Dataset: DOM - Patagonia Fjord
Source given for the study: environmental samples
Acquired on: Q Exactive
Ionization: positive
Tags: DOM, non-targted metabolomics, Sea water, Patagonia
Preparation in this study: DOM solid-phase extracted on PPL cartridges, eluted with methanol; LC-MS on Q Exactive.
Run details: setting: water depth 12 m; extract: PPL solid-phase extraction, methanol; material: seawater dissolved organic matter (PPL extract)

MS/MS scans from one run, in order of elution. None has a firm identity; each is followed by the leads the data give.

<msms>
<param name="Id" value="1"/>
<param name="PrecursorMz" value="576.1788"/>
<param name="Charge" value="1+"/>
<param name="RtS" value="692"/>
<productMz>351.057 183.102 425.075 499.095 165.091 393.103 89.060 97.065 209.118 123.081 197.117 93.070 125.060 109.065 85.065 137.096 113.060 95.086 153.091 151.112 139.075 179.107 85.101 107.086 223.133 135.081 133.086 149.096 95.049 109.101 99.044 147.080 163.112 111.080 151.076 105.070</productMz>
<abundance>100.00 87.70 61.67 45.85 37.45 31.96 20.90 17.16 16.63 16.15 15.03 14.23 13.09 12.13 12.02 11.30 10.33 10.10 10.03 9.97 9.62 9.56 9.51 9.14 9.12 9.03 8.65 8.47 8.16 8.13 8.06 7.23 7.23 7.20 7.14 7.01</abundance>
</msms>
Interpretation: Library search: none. No formula scored well. Low-mass fragments fit 165.091 C10H13O2+, 153.091 C9H13O2+, 151.112 C10H15O+, 151.076 C9H11O2+, 149.096 C10H13O+, 147.080 C10H11O+, 139.075 C8H11O2+, 137.096 C9H13O+, 125.060 C7H9O2+, 113.060 C6H9O2+, 111.080 C7H11O+, 109.101 C8H13+, 109.065 C7H9O+, 107.086 C8H11+, 105.070 C8H9+, 99.044 C5H7O2+, 97.065 C6H9O+, 95.086 C7H11+, 95.049 C6H7O+, 93.070 C7H9+, 89.060 C4H9O2+, 85.101 C6H13+, 85.065 C5H9O+. Possible markers: 89.060 (polyethylene glycol unit).

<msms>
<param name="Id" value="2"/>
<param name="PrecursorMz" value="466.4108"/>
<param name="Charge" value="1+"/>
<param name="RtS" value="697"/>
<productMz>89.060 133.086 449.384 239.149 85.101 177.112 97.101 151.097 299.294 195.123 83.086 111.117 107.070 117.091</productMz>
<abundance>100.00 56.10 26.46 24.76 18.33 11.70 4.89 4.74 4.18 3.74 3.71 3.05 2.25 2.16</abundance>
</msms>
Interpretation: [M+NH4]+ of C25H52O6; a weak lead is CCCCCCCCCCCCCCCOCCOCCOCCOCCOCCO or something close to it. Estimated probability 0.54.
Ranked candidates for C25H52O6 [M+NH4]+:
  0.54 CCCCCCCCCCCCCCCOCCOCCOCCOCCOCCO
  0.46 something else
Peak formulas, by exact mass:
  85.101 = C6H13+
  97.101 = C7H13+
  151.097 = C6H15O4+
  239.149 = C10H23O6+
  449.384 = C25H53O6+ (NH3 lost)

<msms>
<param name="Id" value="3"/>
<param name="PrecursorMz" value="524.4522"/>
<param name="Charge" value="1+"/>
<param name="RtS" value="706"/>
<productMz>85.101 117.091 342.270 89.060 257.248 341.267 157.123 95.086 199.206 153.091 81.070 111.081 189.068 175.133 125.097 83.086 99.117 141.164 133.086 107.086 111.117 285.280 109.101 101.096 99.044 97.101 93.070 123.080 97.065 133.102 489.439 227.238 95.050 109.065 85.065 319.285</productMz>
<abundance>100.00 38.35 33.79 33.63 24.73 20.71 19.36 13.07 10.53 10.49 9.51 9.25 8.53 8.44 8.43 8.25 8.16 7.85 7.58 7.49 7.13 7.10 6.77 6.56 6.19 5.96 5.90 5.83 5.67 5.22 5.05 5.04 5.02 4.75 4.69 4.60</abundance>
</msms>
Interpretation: [M+NH4]+ of C28H58O7; a weak lead is CCCCCCCCCCCCOCC(C)OCC(C)OCC(C)OCC(C)OCCOCCO or something close to it. Likely class: Organooxygen compounds. This scan alone may not settle the call. Estimated probability 0.51.
Ranked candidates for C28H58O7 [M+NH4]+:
  0.39 CCCCCCCCCCCCOCC(C)OCC(C)OCC(C)OCC(C)OCCOCCO
  0.61 something else
Peak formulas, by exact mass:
  81.070 = C6H9+
  83.086 = C6H11+
  85.065 = C5H9O+
  85.101 = C6H13+
  93.070 = C7H9+
  95.050 = C6H7O+
  95.086 = C7H11+
  97.065 = C6H9O+
  97.101 = C7H13+
  99.044 = C5H7O2+
  99.117 = C7H15+
  101.096 = C6H13O+
  107.086 = C8H11+
  109.065 = C7H9O+
  109.101 = C8H13+
  111.081 = C7H11O+
  111.117 = C8H15+
  117.091 = C6H13O2+
  125.097 = C8H13O+
  141.164 = C10H21+
  153.091 = C9H13O2+
  157.123 = C9H17O2+
  175.133 = C9H19O3+
  199.206 = C13H27O+
  227.238 = C15H31O+
  257.248 = C16H33O2+
  319.285 = C18H39O4+

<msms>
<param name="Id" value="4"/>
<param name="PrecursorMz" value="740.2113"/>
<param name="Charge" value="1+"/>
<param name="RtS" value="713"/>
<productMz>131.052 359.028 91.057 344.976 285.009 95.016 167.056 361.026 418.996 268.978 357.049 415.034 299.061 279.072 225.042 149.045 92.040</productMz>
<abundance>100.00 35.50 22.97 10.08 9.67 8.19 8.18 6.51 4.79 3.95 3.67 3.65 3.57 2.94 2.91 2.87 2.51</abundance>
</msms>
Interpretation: Reads as siloxane background ion. This scan alone may not settle the call. Estimated probability 0.93.

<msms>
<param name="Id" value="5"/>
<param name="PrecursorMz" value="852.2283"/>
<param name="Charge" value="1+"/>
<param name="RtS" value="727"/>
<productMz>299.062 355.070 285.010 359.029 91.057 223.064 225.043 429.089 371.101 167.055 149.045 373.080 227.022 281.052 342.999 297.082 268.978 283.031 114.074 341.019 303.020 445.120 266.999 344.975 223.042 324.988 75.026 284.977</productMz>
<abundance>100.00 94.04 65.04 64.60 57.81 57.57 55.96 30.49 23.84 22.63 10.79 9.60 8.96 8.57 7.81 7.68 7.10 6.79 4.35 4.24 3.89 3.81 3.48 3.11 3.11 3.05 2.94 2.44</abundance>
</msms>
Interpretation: Reads as siloxane background ion. Estimated probability 0.95.

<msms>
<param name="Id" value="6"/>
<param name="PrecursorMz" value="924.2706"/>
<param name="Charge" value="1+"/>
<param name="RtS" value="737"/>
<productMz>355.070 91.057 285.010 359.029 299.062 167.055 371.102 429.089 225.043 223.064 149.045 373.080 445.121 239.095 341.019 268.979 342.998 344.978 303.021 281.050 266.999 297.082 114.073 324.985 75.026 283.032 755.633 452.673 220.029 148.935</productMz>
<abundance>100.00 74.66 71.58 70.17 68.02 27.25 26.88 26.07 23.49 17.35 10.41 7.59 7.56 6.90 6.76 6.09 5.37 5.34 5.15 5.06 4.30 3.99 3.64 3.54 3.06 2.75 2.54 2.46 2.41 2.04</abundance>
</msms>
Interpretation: Reads as siloxane background ion. Estimated probability 0.95.

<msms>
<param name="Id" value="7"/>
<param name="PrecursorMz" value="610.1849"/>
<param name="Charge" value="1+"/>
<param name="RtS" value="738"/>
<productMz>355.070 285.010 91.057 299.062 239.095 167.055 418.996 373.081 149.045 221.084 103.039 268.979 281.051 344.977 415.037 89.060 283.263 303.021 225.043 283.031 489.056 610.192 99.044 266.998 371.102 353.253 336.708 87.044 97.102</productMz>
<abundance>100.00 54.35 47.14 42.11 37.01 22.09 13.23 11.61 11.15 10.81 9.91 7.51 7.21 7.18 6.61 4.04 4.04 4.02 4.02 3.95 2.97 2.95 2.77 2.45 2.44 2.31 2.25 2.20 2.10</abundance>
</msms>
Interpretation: Reads as siloxane background ion. Estimated probability 0.95.

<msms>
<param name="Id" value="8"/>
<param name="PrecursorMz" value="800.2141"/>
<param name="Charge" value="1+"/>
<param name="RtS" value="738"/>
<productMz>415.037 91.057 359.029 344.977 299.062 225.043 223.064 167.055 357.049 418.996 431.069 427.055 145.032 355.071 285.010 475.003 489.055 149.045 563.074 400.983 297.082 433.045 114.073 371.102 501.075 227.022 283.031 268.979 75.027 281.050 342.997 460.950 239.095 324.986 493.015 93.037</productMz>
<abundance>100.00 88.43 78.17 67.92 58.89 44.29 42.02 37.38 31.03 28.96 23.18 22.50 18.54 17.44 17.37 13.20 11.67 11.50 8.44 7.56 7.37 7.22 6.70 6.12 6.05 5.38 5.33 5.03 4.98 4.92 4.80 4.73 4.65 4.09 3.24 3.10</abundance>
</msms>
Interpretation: Reads as siloxane background ion. Estimated probability 0.95.

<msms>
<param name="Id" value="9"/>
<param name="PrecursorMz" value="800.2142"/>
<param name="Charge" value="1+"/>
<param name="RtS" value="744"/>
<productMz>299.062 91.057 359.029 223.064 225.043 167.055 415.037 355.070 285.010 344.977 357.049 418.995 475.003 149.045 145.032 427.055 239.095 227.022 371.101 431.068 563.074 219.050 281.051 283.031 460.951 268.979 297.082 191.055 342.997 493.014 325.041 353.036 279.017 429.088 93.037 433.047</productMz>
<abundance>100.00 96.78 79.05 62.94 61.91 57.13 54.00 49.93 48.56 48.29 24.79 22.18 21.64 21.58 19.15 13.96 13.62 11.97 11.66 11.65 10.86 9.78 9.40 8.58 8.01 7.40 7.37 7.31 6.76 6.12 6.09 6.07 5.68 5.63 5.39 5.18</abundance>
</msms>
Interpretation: Reads as siloxane background ion. Estimated probability 0.95.

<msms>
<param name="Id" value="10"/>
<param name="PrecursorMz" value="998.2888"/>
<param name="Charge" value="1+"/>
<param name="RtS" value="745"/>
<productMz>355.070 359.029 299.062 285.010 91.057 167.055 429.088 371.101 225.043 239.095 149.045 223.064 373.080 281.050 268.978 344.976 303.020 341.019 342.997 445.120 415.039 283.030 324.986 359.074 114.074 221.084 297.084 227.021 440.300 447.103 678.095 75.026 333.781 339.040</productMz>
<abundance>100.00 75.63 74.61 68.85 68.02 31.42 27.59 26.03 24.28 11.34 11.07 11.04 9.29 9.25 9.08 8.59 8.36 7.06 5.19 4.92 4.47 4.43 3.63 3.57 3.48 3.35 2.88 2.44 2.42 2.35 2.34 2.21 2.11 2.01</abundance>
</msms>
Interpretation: Reads as siloxane background ion. Estimated probability 0.95.

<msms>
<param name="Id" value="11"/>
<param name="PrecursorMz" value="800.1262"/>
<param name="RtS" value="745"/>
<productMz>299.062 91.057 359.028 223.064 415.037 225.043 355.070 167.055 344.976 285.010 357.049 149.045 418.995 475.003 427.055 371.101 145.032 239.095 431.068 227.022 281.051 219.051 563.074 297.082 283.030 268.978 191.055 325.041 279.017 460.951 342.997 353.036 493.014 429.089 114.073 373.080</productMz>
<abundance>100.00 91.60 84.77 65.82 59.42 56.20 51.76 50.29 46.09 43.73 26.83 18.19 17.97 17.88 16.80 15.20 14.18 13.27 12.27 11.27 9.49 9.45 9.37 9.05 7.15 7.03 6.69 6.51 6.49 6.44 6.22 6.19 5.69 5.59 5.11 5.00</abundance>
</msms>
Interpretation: Reads as siloxane background ion. Estimated probability 0.95.

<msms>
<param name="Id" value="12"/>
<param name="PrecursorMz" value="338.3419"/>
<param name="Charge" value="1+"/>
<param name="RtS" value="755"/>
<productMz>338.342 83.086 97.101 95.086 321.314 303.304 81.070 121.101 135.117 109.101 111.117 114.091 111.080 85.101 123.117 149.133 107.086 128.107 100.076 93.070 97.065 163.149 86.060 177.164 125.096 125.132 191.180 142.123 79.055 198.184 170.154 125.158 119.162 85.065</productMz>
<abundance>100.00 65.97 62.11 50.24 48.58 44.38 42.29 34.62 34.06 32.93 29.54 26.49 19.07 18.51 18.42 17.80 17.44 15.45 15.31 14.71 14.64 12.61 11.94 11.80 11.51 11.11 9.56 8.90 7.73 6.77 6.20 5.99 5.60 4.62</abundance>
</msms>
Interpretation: C22H44NO+; most likely C22H43NO as [M+H]+. No structure assigned. Likely class: Fatty Acyls. Estimated probability 0.97.
Peak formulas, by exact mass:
  79.055 = C6H7+
  81.070 = C6H9+
  83.086 = C6H11+
  85.065 = C5H9O+
  85.101 = C6H13+
  86.060 = C4H8NO+
  93.070 = C7H9+
  95.086 = C7H11+
  97.065 = C6H9O+
  97.101 = C7H13+
  100.076 = C5H10NO+
  107.086 = C8H11+
  109.101 = C8H13+
  111.080 = C7H11O+
  111.117 = C8H15+
  114.091 = C6H12NO+
  123.117 = C9H15+
  125.096 = C8H13O+
  125.132 = C9H17+
  128.107 = C7H14NO+
  135.117 = C10H15+
  142.123 = C8H16NO+
  149.133 = C11H17+
  163.149 = C12H19+
  170.154 = C10H20NO+
  177.164 = C13H21+
  303.304 = C22H39+ (H2O + NH3 lost)
  321.314 = C22H41O+ (NH3 lost)
  338.342 = C22H44NO+ (precursor)

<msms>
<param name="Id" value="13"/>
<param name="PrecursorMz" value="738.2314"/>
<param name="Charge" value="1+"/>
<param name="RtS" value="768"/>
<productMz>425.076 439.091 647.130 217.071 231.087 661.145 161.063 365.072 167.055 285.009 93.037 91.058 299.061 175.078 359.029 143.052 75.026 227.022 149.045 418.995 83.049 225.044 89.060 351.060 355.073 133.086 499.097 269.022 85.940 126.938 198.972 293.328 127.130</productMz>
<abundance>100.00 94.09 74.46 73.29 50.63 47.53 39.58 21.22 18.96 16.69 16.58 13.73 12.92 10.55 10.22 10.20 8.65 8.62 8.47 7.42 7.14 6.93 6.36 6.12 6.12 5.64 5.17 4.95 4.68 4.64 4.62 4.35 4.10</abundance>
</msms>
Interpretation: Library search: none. No formula scored well. Low-mass fragments fit 149.045 C5H9O5+, 89.060 C4H9O2+, 83.049 C5H7O+.

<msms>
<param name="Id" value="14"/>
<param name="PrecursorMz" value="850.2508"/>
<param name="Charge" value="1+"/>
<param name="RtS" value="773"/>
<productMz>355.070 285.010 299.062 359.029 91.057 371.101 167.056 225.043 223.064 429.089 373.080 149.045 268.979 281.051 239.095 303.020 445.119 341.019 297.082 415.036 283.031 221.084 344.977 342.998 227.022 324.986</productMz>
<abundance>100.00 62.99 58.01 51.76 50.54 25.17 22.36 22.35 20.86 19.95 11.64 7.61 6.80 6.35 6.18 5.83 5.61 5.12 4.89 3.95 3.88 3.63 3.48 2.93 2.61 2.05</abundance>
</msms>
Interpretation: Reads as siloxane background ion. Estimated probability 0.95.

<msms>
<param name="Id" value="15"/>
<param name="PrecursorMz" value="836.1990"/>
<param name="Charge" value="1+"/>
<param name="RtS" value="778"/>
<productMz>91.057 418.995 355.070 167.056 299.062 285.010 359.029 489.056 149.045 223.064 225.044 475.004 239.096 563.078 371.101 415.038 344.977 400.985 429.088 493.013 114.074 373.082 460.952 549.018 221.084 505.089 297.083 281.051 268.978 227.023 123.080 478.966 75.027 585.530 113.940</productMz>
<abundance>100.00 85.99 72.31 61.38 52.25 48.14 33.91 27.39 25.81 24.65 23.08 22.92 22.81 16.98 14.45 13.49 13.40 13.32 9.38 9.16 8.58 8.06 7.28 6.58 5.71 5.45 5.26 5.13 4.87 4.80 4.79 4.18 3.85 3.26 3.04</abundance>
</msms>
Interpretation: Reads as siloxane background ion. Estimated probability 0.95.
